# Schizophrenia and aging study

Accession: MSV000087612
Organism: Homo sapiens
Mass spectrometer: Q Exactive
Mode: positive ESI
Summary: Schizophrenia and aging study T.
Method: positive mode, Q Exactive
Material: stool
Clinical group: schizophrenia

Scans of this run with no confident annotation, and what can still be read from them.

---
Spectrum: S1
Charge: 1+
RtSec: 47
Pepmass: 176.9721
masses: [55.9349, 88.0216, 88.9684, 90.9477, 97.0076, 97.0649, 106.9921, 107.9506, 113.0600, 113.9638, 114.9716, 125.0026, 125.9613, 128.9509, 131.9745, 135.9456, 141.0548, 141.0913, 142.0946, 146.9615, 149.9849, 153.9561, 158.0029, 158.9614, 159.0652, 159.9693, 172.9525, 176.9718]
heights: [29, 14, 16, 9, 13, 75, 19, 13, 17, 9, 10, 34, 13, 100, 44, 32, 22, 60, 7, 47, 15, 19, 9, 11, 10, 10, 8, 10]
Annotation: Reads as inorganic or metal-containing ion. Confidence 0.80.

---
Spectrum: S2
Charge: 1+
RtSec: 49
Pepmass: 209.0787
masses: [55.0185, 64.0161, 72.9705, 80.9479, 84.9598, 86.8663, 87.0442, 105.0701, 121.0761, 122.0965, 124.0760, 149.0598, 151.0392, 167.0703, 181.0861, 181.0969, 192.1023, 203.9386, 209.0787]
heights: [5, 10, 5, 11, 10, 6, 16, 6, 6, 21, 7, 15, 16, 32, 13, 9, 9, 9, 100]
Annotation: Ion formula probably C9H14NaO4+. This ion alone may not settle the call.

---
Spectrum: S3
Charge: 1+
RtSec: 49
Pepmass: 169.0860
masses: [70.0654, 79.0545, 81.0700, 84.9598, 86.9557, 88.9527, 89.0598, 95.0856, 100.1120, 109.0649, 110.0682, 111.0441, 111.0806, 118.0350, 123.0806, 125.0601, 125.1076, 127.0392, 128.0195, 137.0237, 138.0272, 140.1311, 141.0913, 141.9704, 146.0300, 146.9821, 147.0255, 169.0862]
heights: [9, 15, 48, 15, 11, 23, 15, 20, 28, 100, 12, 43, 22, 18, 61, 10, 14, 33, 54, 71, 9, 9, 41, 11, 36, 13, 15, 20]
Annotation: C9H13O3+; most likely C9H12O3 as [M+H]+. No structure assigned. Confidence 0.84.
Peak formulas, by exact mass: 169.0862 C9H13O3+ precursor; 141.0913 C8H13O2+ (CO lost); 127.0392 C6H7O3+ (C3H6 lost); 125.0601 C7H9O2+ (C2H4O lost); 123.0806 C8H11O+ (CH2O2 lost); 111.0806 C7H11O+ (C2H2O2 lost); 111.0441 C6H7O2+ (C3H6O lost); 109.0649 C7H9O+ (C2H4O2 lost); 95.0856 C7H11+ (C2H2O3 lost); 89.0598 C4H9O2+ (C5H4O lost); 81.0700 C6H9+ (C3H4O3 lost); 79.0545 C6H7+ (C3H6O3 lost)

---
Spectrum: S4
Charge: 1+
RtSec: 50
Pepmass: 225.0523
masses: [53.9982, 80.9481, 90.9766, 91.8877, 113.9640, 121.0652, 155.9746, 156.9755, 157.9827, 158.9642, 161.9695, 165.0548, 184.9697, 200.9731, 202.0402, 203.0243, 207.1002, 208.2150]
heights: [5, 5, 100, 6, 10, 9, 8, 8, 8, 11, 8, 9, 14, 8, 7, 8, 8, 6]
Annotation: Ion formula probably C9H14KO4+. This ion alone may not settle the call.

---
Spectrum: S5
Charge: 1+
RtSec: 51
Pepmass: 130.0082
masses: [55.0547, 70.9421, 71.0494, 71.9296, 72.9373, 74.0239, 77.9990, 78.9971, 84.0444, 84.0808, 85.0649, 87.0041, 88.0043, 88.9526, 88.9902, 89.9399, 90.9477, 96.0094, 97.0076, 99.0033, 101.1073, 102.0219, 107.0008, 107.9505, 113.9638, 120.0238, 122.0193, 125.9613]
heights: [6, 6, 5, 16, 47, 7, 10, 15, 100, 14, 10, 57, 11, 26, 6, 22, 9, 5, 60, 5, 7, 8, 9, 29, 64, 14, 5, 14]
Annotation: Unassigned.

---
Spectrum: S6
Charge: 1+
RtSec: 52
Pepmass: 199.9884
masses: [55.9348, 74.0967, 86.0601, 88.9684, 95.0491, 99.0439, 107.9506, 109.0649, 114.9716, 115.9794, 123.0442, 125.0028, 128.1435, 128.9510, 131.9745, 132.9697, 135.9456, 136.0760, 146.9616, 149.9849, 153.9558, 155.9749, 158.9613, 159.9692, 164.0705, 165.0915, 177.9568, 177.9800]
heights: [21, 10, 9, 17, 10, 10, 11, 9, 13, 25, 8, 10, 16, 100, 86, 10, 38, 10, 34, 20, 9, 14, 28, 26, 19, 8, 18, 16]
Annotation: Reads as inorganic or metal-containing ion. Confidence 0.80.

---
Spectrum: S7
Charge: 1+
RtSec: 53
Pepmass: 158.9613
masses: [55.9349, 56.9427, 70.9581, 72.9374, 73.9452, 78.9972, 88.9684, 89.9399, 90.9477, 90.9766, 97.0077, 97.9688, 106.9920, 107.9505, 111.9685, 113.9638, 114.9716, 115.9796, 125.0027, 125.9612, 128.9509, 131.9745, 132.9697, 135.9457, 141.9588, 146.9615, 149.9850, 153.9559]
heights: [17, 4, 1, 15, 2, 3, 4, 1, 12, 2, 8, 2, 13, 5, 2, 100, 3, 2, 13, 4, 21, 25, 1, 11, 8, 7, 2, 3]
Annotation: Reads as inorganic or metal-containing ion. Confidence 0.80.

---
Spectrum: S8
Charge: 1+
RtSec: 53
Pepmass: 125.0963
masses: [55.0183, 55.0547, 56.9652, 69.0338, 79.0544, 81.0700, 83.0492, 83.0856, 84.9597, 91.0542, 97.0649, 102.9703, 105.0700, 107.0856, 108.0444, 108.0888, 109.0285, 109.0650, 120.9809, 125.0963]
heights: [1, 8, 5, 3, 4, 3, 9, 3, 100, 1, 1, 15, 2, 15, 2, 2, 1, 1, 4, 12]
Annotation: C8H13O+; most likely C8H12O as [M+H]+. No structure assigned. Much of the strong signal is not assigned to this ion.
